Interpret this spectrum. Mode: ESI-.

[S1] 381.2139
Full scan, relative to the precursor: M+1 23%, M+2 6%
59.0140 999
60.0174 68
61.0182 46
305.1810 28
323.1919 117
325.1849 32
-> Ion formula probably C17H33O9-. A better scan would help confirm this. Confidence 0.76. RT = 860 s Energy setting: 40.
Peak assignments: 59.0140 C2H3O2-

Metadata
Sample origin: Mus musculus
MS platform: Thermo Q Exactive HF hybrid Orbitrap
Preparation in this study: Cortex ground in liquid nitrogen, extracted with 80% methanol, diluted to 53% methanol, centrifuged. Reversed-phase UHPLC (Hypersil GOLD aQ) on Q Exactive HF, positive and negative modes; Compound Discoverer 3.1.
Genotype: wild type
Material: anterior cingulate cortex
Strain: FVB129 (wild-type control for FMR1)
Sample: treatment: WT
Data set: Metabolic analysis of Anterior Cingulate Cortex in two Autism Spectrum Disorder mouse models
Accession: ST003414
